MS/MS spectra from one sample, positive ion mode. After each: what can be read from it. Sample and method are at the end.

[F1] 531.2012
(227.0705 m/z, 1000) "C14H11O3+"
(199.0752 m/z, 867) "C13H11O2+"
(169.0648 m/z, 518) "C12H9O+"
(223.0754 m/z, 494) "C15H11O2+"
(145.0647 m/z, 470) "C10H9O+"
(201.0545 m/z, 456) "C12H9O3+"
(365.1178 m/z, 443)
(355.1327 m/z, 316) "C24H19O3+ loss of C7H12O5"
(171.0804 m/z, 305) "C12H11O+"
(213.0548 m/z, 276) "C13H9O3+"
(367.0960 m/z, 250) "C24H15O4+ loss of C7H16O4"
(161.0598 m/z, 235) "C10H9O2+"
(393.1126 m/z, 230)
(185.0597 m/z, 230) "C12H9O2+"
(183.0806 m/z, 218) "C13H11O+"
(337.1217 m/z, 198) "C24H17O2+ loss of C7H14O6"
(339.1017 m/z, 194) "C23H15O3+ loss of C8H16O5"
(251.0701 m/z, 189) "C16H11O3+"
(239.0706 m/z, 183) "C15H11O3+"
(211.0757 m/z, 181) "C14H11O2+"
(147.0440 m/z, 176) "C9H7O2+"
(225.0557 m/z, 170)
(263.0703 m/z, 170) "C17H11O3+"
(267.0662 m/z, 167)
(383.1281 m/z, 161) "C25H19O4+ loss of C6H12O4"
(209.0604 m/z, 154)
(155.0855 m/z, 152) "C12H11+"
(195.0800 m/z, 152) "C14H11O+"
(341.1176 m/z, 152) "C23H17O3+ loss of C8H14O5"
(375.1029 m/z, 149)
(181.0651 m/z, 141) "C13H9O+"
(143.0491 m/z, 140) "C10H7O+"
(173.0597 m/z, 140) "C11H9O2+"
(157.0645 m/z, 138) "C11H9O+"
(197.0600 m/z, 135) "C13H9O2+"
(255.0646 m/z, 133) "C15H11O4+"
Assignment: Tentative composition C31H31O8+. RT 13.1 min.

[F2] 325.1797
(237.0913 m/z, 1000) "C16H13O2+ loss of C5H12O"
(154.1225 m/z, 653)
(107.0488 m/z, 248) "C7H7O+"
(209.0961 m/z, 209) "C15H13O+ loss of C6H12O2"
(105.0696 m/z, 165) "C8H9+"
(109.1010 m/z, 160) "C8H13+"
(223.0760 m/z, 152)
(91.0541 m/z, 150) "C7H7+"
(133.0644 m/z, 144) "C9H9O+ loss of C12H16O2"
(282.1270 m/z, 142)
(119.0488 m/z, 139) "C8H7O+"
(218.1098 m/z, 138)
(103.0541 m/z, 127) "C8H7+"
(69.0695 m/z, 127) "C5H9+"
(222.0673 m/z, 104) "C15H10O2+•"
(135.0799 m/z, 102) "C9H11O+ loss of C12H14O2"
(238.0993 m/z, 97)
(115.0545 m/z, 93) "C9H7+"
(171.1494 m/z, 91)
(95.0852 m/z, 85) "C7H11+"
(67.0540 m/z, 84) "C5H7+"
(134.0734 m/z, 81)
(219.0813 m/z, 80)
(81.0699 m/z, 77) "C6H9+"
(219.1174 m/z, 65)
(227.0699 m/z, 65) "C14H11O3+ loss of C7H14"
(79.0538 m/z, 61) "C6H7+"
(203.0819 m/z, 53)
(73.9309 m/z, 52)
Assignment: Tentative composition C21H25O3+. RT 12.8 min.

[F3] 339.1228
(135.0440 m/z, 1000) "C8H7O2+"
(161.0596 m/z, 636) "C10H9O2+ loss of C10H10O3"
(154.1225 m/z, 585)
(95.0489 m/z, 571) "C6H7O+"
(83.0489 m/z, 259) "C5H7O+"
(163.0754 m/z, 245) "C10H11O2+ loss of C10H8O3"
(145.0648 m/z, 228) "C10H9O+ loss of C10H10O4"
(67.0540 m/z, 210) "C5H7+"
(119.0489 m/z, 189) "C8H7O+"
(91.0539 m/z, 188) "C7H7+"
(121.0281 m/z, 178) "C7H5O2+"
(239.1080 m/z, 164)
(111.0436 m/z, 160) "C6H7O2+"
(201.0547 m/z, 147) "C12H9O3+ loss of C8H10O2"
(107.0488 m/z, 145) "C7H7O+"
(147.0440 m/z, 143) "C9H7O2+ loss of C11H12O3"
(103.0541 m/z, 136) "C8H7+"
(171.0797 m/z, 128) "C12H11O+ loss of C8H8O4"
(203.0696 m/z, 125) "C12H11O3+ loss of C8H8O2"
(79.0540 m/z, 123) "C6H7+"
(267.1030 m/z, 118)
(85.0646 m/z, 116) "C5H9O+"
(131.0495 m/z, 112) "C9H7O+"
(171.1494 m/z, 110)
(109.1009 m/z, 108) "C8H13+"
(137.0590 m/z, 99) "C8H9O2+"
(133.0640 m/z, 99) "C9H9O+"
(221.0964 m/z, 94) "C16H13O+ loss of C4H6O4"
(105.0696 m/z, 93) "C8H9+"
(120.0569 m/z, 92)
(249.0900 m/z, 91) "C17H13O2+ loss of C3H6O3"
(165.0543 m/z, 89) "C9H9O3+ loss of C11H10O2"
(147.0807 m/z, 86) "C10H11O+ loss of C10H8O4"
(177.0548 m/z, 84) "C10H9O3+ loss of C10H10O2"
(93.0698 m/z, 83) "C7H9+"
(118.0407 m/z, 81)
Assignment: Tentative composition C20H19O5+. RT 12.9 min.

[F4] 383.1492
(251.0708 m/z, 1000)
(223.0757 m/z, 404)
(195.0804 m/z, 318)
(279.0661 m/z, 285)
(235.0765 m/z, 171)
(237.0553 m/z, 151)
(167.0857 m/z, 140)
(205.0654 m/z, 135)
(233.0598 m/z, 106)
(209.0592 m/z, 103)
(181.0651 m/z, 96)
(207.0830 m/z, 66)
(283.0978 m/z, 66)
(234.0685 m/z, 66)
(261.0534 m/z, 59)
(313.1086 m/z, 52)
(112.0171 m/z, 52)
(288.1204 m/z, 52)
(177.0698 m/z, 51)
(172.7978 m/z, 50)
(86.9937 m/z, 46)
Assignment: Likely formula C22H22O6 ([M+H]+, ion C22H23O6+). RT 12.9 min.

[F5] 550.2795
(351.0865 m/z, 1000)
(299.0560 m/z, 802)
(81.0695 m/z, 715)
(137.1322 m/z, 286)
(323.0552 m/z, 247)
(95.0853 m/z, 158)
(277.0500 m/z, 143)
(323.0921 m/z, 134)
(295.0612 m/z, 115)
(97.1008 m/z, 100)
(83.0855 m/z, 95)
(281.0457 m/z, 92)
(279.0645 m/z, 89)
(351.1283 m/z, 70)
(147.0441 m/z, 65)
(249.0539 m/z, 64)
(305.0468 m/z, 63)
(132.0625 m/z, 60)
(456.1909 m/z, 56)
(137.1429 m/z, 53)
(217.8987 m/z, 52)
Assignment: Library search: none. Formula: undetermined. By mass alone: 137.1322 C10H17+, 97.1008 C7H13+, 95.0853 C7H11+, 83.0855 C6H11+, 81.0695 C6H9+. RT 12.9 min.

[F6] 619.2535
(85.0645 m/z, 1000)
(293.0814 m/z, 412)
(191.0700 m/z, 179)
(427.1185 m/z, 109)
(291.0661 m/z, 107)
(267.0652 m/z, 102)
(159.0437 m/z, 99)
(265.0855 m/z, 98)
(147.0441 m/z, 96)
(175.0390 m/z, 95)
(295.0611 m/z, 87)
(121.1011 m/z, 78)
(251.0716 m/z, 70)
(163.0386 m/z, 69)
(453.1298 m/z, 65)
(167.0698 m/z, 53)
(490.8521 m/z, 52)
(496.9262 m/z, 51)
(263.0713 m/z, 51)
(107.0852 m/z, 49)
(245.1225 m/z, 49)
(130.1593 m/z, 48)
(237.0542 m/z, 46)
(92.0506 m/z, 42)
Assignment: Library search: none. Candidate ion formulas, none certain: C27H43N2O12S+ (score 0.09, explains 88%). By mass alone: 121.1011 C9H13+, 85.0645 C5H9O+. RT 12.6 min.

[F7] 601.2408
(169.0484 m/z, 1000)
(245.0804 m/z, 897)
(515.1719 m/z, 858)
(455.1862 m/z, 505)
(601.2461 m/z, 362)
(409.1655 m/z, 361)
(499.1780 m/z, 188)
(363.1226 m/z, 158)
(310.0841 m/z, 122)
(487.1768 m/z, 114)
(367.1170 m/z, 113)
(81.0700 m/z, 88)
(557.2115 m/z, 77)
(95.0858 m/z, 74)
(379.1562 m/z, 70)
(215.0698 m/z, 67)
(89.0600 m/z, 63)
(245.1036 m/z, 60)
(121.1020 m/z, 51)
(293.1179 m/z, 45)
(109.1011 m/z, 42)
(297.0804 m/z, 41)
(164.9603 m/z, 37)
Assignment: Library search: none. Formula: undetermined. By mass alone: 95.0858 C7H11+, 89.0600 C4H9O2+, 81.0700 C6H9+. RT 13.2 min.

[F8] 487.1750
(227.0707 m/z, 1000) "C14H11O3+"
(201.0543 m/z, 506) "C12H9O3+"
(199.0754 m/z, 504) "C13H11O2+"
(171.0805 m/z, 432) "C12H11O+"
(145.0647 m/z, 349) "C10H9O+"
(357.1485 m/z, 302) "C24H21O3+ loss of C5H6O4"
(367.1336 m/z, 277)
(237.0914 m/z, 267) "C16H13O2+"
(369.1130 m/z, 264)
(161.0598 m/z, 248) "C10H9O2+"
(211.0755 m/z, 247) "C14H11O2+"
(131.0489 m/z, 234) "C9H7O+"
(213.0545 m/z, 206) "C13H9O3+"
(265.0865 m/z, 204)
(316.1094 m/z, 193) "C21H16O3+•"
(326.0941 m/z, 168)
(147.0802 m/z, 165) "C10H11O+"
(395.1279 m/z, 163) "C26H19O4+ loss of C3H8O3"
(185.0959 m/z, 162) "C13H13O+"
(385.1434 m/z, 155) "C25H21O4+ loss of C4H6O3"
(413.1392 m/z, 153)
(225.0910 m/z, 147) "C15H13O2+"
(197.0602 m/z, 142) "C13H9O2+"
(343.1328 m/z, 139) "C23H19O3+ loss of C6H8O4"
(223.0755 m/z, 131) "C15H11O2+"
(219.0806 m/z, 124) "C16H11O+"
(173.0599 m/z, 124) "C11H9O2+"
(185.0593 m/z, 119) "C12H9O2+"
(263.0707 m/z, 119)
(225.0548 m/z, 113) "C14H9O3+"
(236.0829 m/z, 113) "C16H12O2+•"
(129.0700 m/z, 112) "C10H9+"
(354.0873 m/z, 111) "C23H14O4+•"
(251.0717 m/z, 109)
(344.1035 m/z, 105) "C22H16O4+•"
(247.0745 m/z, 103) "C17H11O2+"
Assignment: Tentative composition C29H27O7+. RT 13.1 min.

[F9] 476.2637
(135.0438 m/z, 1000) "C8H7O2+"
(149.0595 m/z, 902) "C9H9O2+"
(223.0755 m/z, 862) "C15H11O2+"
(339.1227 m/z, 693)
(293.0811 m/z, 669)
(251.0704 m/z, 630) "C16H11O3+"
(131.0489 m/z, 616) "C9H7O+"
(93.0332 m/z, 559) "C6H5O+"
(161.0594 m/z, 533) "C10H9O2+"
(265.0859 m/z, 502)
(121.0281 m/z, 487) "C7H5O2+"
(163.0751 m/z, 463) "C10H11O2+"
(148.0515 m/z, 439) "C9H8O2+•"
(147.0439 m/z, 435) "C9H7O2+"
(239.0703 m/z, 426) "C15H11O3+"
(163.0387 m/z, 418) "C9H7O3+"
(145.0280 m/z, 394) "C9H5O2+"
(91.0539 m/z, 361) "C7H7+"
(175.0391 m/z, 359) "C10H7O3+"
(195.0799 m/z, 329) "C14H11O+"
(119.0489 m/z, 327) "C8H7O+"
(221.0965 m/z, 304) "C16H13O+"
(145.0648 m/z, 281) "C10H9O+"
(247.0746 m/z, 269) "C17H11O2+"
(247.0975 m/z, 264)
(207.0804 m/z, 257) "C15H11O+"
(95.0487 m/z, 231) "C6H7O+"
(249.0917 m/z, 219)
(123.0801 m/z, 219) "C8H11O+"
(219.0815 m/z, 213)
(85.0643 m/z, 208) "C5H9O+"
(159.0435 m/z, 208) "C10H7O2+"
(237.0910 m/z, 206) "C16H13O2+"
(107.0488 m/z, 186) "C7H7O+"
(209.0807 m/z, 186) "C11H13O4+"
(169.0648 m/z, 181) "C12H9O+"
Assignment: Likely formula C26H34O7 ([M+NH4]+, ion C26H38NO7+). RT 12.7 min.

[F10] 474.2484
(225.1122 m/z, 1000) "C12H17O4+"
(169.0494 m/z, 325) "C8H9O4+"
(159.0803 m/z, 254) "C11H11O+"
(197.0805 m/z, 236) "C10H13O4+"
(160.0834 m/z, 156)
(205.0857 m/z, 156) "C12H13O3+"
(221.0811 m/z, 125) "C12H13O4+"
(131.0487 m/z, 121) "C9H7O+"
(147.0439 m/z, 95) "C9H7O2+"
(327.1594 m/z, 82) "C20H23O4+ loss of C6H13NO3"
(283.0969 m/z, 72)
(151.0389 m/z, 71) "C8H7O3+"
(281.1180 m/z, 67)
(309.1124 m/z, 66)
(177.0902 m/z, 54) "C11H13O2+"
(178.0947 m/z, 52)
(119.0487 m/z, 45) "C8H7O+"
(85.0646 m/z, 45) "C5H9O+"
(163.0381 m/z, 41) "C9H7O3+"
(81.0698 m/z, 41) "C6H9+"
(266.0893 m/z, 40)
(265.0851 m/z, 37)
(149.0596 m/z, 35)
(281.0830 m/z, 35)
(148.0479 m/z, 33)
(207.1019 m/z, 30)
(255.9072 m/z, 30)
(237.1110 m/z, 30)
(153.0545 m/z, 30)
(133.0285 m/z, 28)
(322.1533 m/z, 27)
(123.0441 m/z, 27)
(75.0438 m/z, 27)
(81.0334 m/z, 26)
(208.8044 m/z, 25)
(192.8105 m/z, 24)
Assignment: Tentative composition C26H36NO7+. RT 12.6 min.

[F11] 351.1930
(215.0683 m/z, 1000) "C11H12NaO3+ loss of C10H16"
(169.0260 m/z, 399) "C9H6NaO2+ loss of C12H22O"
(95.0854 m/z, 374) "C7H11+"
(93.0698 m/z, 296) "C7H9+"
(105.0697 m/z, 257) "C8H9+"
(81.0695 m/z, 247) "C6H9+"
(69.0696 m/z, 238) "C5H9+"
(107.0853 m/z, 180) "C8H11+"
(123.0439 m/z, 175) "C7H7O2+"
(147.1167 m/z, 166) "C11H15+"
(133.1017 m/z, 161) "C10H13+"
(143.0857 m/z, 157) "C11H11+"
(119.0850 m/z, 153) "C9H11+"
(147.0442 m/z, 150) "C9H7O2+"
(157.1012 m/z, 135) "C12H13+ loss of C9H15NaO3"
(171.1172 m/z, 124) "C13H15+ loss of C8H13NaO3"
(145.1015 m/z, 122) "C11H13+"
(169.1009 m/z, 118) "C13H13+ loss of C8H15NaO3"
(204.1880 m/z, 116)
(131.0858 m/z, 114) "C10H11+"
(109.1012 m/z, 104) "C8H13+"
(195.1157 m/z, 100) "C15H15+ loss of C6H13NaO3"
(199.0748 m/z, 97) "C13H11O2+ loss of C8H17NaO"
(161.1319 m/z, 96) "C12H17+ loss of C9H11NaO3"
(203.1800 m/z, 95)
(79.0540 m/z, 85) "C6H7+"
(121.1013 m/z, 84) "C9H13+"
(209.0957 m/z, 83) "C15H13O+ loss of C6H15NaO2"
(91.0538 m/z, 80) "C7H7+"
(67.0541 m/z, 79) "C5H7+"
(183.0814 m/z, 78)
(233.1327 m/z, 78) "C18H17+ loss of C3H11NaO3"
(207.1183 m/z, 72)
(175.0761 m/z, 69)
(135.1170 m/z, 69) "C10H15+"
(155.0855 m/z, 69) "C12H11+ loss of C9H17NaO3"
Assignment: Tentative composition C21H28NaO3+. RT 12.3 min.
Chance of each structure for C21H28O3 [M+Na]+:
11-Ketoprogesterone, CC(=O)C1CCC2C3CCC4=CC(=O)CCC4(C)C3C(=O)CC12C (0.24)
other (0.76)

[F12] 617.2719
(378.1436 m/z, 1000) "C21H23NaO5+•"
(363.1196 m/z, 429) "C20H20NaO5+"
(215.0676 m/z, 312) "C11H12NaO3+"
(186.0648 m/z, 274) "C10H11NaO2+•"
(617.2706 m/z, 202) "C34H42NaO9+ (precursor)"
(334.1173 m/z, 143) "C19H19NaO4+•"
(217.0833 m/z, 51) "C11H14NaO3+"
(89.0593 m/z, 42)
(171.0416 m/z, 33)
(261.1093 m/z, 31)
(363.1690 m/z, 28)
(189.0524 m/z, 26)
(573.2490 m/z, 26)
(319.0938 m/z, 21)
(129.8800 m/z, 18)
(216.7934 m/z, 18)
(119.0212 m/z, 16)
Assignment: Likely formula C34H42O9 ([M+Na]+, ion C34H42NaO9+). RT 12.2 min.

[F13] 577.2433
(237.0550 m/z, 1000) "C15H9O3+"
(199.0752 m/z, 952) "C13H11O2+"
(245.1176 m/z, 608) "C15H17O3+"
(161.0596 m/z, 574) "C10H9O2+"
(145.0647 m/z, 547) "C10H9O+"
(147.0440 m/z, 482) "C9H7O2+"
(177.0547 m/z, 471) "C10H9O3+"
(223.0755 m/z, 459) "C15H11O2+"
(253.0860 m/z, 457) "C16H13O3+"
(211.0754 m/z, 443) "C14H11O2+"
(265.0862 m/z, 440) "C17H13O3+"
(251.0706 m/z, 410) "C16H11O3+"
(227.0707 m/z, 403) "C14H11O3+"
(209.0600 m/z, 389) "C14H9O2+"
(199.0389 m/z, 363) "C12H7O3+"
(263.0705 m/z, 355) "C17H11O3+"
(235.0755 m/z, 345) "C16H11O2+"
(237.0910 m/z, 334) "C16H13O2+"
(239.0705 m/z, 334) "C15H11O3+"
(281.0815 m/z, 319)
(185.0598 m/z, 304) "C12H9O2+"
(169.0648 m/z, 296) "C12H9O+"
(201.0546 m/z, 285) "C12H9O3+"
(279.0658 m/z, 285)
(213.0547 m/z, 267) "C13H9O3+"
(171.0805 m/z, 261) "C12H11O+"
(343.0966 m/z, 249) "C22H15O4+"
(131.0489 m/z, 248) "C9H7O+"
(252.0783 m/z, 239) "C16H12O3+•"
(225.0912 m/z, 237) "C15H13O2+"
(201.0910 m/z, 232) "C13H13O2+"
(181.0649 m/z, 222) "C13H9O+"
(173.0597 m/z, 212) "C11H9O2+"
(205.0859 m/z, 212) "C12H13O3+"
(197.0596 m/z, 203) "C13H9O2+"
(365.1180 m/z, 202)
Assignment: Tentative composition C33H37O9+. RT 13.1 min.

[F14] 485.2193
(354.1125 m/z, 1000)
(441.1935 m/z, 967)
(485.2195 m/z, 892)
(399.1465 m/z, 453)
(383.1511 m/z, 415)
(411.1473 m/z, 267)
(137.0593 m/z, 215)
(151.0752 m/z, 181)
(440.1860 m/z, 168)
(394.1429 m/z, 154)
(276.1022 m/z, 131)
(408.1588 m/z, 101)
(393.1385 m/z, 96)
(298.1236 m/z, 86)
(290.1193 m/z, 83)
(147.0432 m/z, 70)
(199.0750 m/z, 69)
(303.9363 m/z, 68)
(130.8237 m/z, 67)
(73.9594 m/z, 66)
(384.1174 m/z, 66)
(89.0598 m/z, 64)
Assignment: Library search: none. Formula: undetermined. By mass alone: 151.0752 C9H11O2+, 137.0593 C8H9O2+, 89.0598 C4H9O2+. RT 12.6 min.

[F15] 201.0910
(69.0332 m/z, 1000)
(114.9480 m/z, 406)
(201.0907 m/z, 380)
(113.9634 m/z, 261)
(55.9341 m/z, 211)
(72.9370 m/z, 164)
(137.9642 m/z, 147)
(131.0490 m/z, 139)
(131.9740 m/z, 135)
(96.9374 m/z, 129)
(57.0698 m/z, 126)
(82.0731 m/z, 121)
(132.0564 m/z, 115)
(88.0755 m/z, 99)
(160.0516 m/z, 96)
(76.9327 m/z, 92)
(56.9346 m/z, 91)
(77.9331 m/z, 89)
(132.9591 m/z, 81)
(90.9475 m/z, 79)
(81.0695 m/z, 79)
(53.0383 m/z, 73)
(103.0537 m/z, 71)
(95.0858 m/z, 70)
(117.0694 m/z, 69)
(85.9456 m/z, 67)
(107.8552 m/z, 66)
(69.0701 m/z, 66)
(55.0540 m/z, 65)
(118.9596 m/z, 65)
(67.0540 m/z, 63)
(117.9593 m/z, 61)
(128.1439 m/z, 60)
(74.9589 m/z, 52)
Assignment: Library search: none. Formula: undetermined. By mass alone: 117.0694 C9H9+, 103.0537 C8H7+, 95.0858 C7H11+, 81.0695 C6H9+, 69.0701 C5H9+, 69.0332 C4H5O+, 67.0540 C5H7+, 55.0540 C4H7+, 53.0383 C4H5+. RT 13.2 min.

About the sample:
Species: Piper
Mass spectrometer: Orbitrap ID-X
Preparation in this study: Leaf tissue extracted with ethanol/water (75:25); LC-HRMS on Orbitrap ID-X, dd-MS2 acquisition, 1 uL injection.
Material: leaf
Extract: ethanol/water 75:25
Method: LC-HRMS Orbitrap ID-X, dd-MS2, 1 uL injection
Project: Piper Plants LC-HRMS Screening
Tags: Piper, Plants, DDA Acquisition, Alkaloids
